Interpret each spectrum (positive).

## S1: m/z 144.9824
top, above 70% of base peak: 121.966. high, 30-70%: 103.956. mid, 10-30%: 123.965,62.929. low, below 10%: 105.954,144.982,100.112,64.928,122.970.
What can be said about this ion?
Reads as inorganic or metal-containing ion. Eluted at 6.6 min.

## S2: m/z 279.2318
top, above 70% of base peak: 81.070 [C6H9+],95.086 [C7H11+]. high, 30-70%: 149.023,67.055 [C5H7+],109.101 [C8H13+],57.070 [C4H9+]. mid, 10-30%: 90.977,123.117 [C9H15+],64.978,69.070 [C5H9+],164.930,279.232 [precursor],83.086 [C6H11+],71.086 [C5H11+],93.070 [C7H9+],135.117 [C10H15+],97.101 [C7H13+],107.086 [C8H11+],137.133 [C10H17+],133.102 [C10H13+],55.055 [C4H7+],79.055 [C6H7+],219.057. low, below 10%: 147.117 [C11H15+],156.011,123.081 [C8H11O+],173.133,82.073.
Best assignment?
Tentatively the lipid FA 18:2;O (C18H32O3, [M+H-H2O]+). Eluted at 6.5 min.

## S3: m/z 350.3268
top, above 70% of base peak: 151.097 [C6H15O4+],89.060. mid, 10-30%: 57.070 [C4H9+],133.086,71.086 [C5H11+]. low, below 10%: 95.086 [C7H11+],309.152,69.070 [C5H9+],85.101 [C6H13+],88.076,109.102 [C8H13+],90.977,81.070 [C6H9+],148.932,107.070 [C4H11O3+],140.835,144.026,254.748,291.027,215.016,140.893,193.895,83.085 [C6H11+],136.094,67.939,71.095.
Annotation?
Tentatively 2-[2-(2-tridecoxyethoxy)ethoxy]ethanol, CCCCCCCCCCCCCOCCOCCOCCO or a related isomer (C19H40O4, [M+NH4]+). Eluted at 6.5 min.
Possible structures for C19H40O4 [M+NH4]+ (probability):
- 0.55 2-[2-(2-tridecoxyethoxy)ethoxy]ethanol, CCCCCCCCCCCCCOCCOCCOCCO
- 0.07 2-[2-[2-(11-methyldodecoxy)ethoxy]ethoxy]ethanol, CC(C)CCCCCCCCCCOCCOCCOCCO
- 0.38 other

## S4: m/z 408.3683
top, above 70% of base peak: 145.134,89.060. high, 30-70%: 128.107,86.097,195.123 [C8H19O5+],57.070 [C4H9+],71.086 [C5H11+]. mid, 10-30%: 133.086,85.101 [C6H13+],391.341 [C22H47O5+ (NH3 lost)]. low, below 10%: 392.345,69.070 [C5H9+],149.024,350.342,177.113,95.086 [C7H11+],151.097 [C6H15O4+],151.076,109.102 [C8H13+],81.070 [C6H9+],123.117 [C9H15+],107.070 [C4H11O3+],83.086 [C6H11+],367.368,72.045,73.065,225.932,67.055.
What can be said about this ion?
The ion is C22H50NO5+. Eluted at 6.5 min.

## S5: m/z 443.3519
top, above 70% of base peak: 90.977. high, 30-70%: 165.091 [C10H13O2+]. mid, 10-30%: 158.964,69.070 [C5H9+],81.070 [C6H9+],95.085 [C7H11+],109.101 [C8H13+],107.086 [C8H11+],443.355 [precursor],83.086 [C6H11+],97.101 [C7H13+],123.117 [C9H15+],217.081,191.107 [C12H15O2+],67.055 [C5H7+]. low, below 10%: 132.891,139.076 [C8H11O2+],111.117 [C8H15+],114.028,151.075 [C9H11O2+],404.666,203.107 [C13H15O2+],289.020,239.156,81.968,381.891,222.165,179.071 [C10H11O3+].
Annotation?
Best ion formula, uncertain: C29H47O3+. Eluted at 6.5 min.
Possible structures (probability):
- 0.14 13'-carboxy-alpha-tocopherol, Cc1c(C)c2c(c(C)c1O)CCC(C)(CCCC(C)CCCC(C)CCCC(C)C(=O)O)O2 as [M+H-H2O]+
- 0.06 CC(=O)Oc1cc(C)c2c(c1)C=CC(C)(CCCC(C)CCCC(C)CCCC(C)C)O2 as [M+H]+
- 0.80 other

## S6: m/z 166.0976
top, above 70% of base peak: 124.087 [C6H10N3+ (C2H2O lost)]. high, 30-70%: 166.098 [precursor]. mid, 10-30%: 125.082,84.960,125.071 [C6H9N2O+ (C2H3N lost)],120.081,107.061 [C6H7N2+ (C2H5NO lost)],148.087 [C8H10N3+ (H2O lost)]. low, below 10%: 83.061 [C4H7N2+ (C4H5NO lost)],125.091,122.071 [C6H8N3+ (C2H4O lost)],59.061 [C2H7N2+],149.071 [C8H9N2O+ (NH3 lost)],109.076,150.103,152.062,121.101,91.888,87.044,111.092,81.045,84.045,115.964,125.108,123.079,107.086,126.103,109.065.
Identity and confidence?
C8H12N3O+; most likely C8H11N3O as [M+H]+. No structure assigned. Eluted at 6.5 min.
Possible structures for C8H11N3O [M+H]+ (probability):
- 0.09 N-(2,5-dimethylpyrimidin-4-yl)acetamide, CC(=O)Nc1nc(C)ncc1C (in silico)
- 0.04 CC(=O)Nc1cnc(C)nc1C (in silico)
- 0.04 CC(=O)Nc1nc(C)cnc1C (in silico)
- 0.83 other

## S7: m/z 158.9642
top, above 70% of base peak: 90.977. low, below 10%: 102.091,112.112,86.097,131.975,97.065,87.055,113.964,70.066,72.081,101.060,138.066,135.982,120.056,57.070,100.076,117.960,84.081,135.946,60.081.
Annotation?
Reads as inorganic or metal-containing ion. A better scan would help confirm this. Eluted at 6.5 min.

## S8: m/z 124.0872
top, above 70% of base peak: 124.087 [precursor]. mid, 10-30%: 84.045,83.061 [C4H7N2+ (C2H3N lost)]. low, below 10%: 82.053,107.060 [C6H7N2+ (NH3 lost)],81.045 [C4H5N2+ (C2H5N lost)],97.076 [C5H9N2+ (HCN lost)],96.068,68.050 [C4H6N+ (C2H4N2 lost)],56.050 [C3H6N+ (C3H4N2 lost)].
What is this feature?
The ion is C6H10N3+. Eluted at 6.6 min.

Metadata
Organism or sample type: Homo sapiens
MS platform: Q Exactive
Study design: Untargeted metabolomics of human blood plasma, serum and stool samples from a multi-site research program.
Dataset: U19 BEAM-Wake Forest Metabolomic Samples
MassIVE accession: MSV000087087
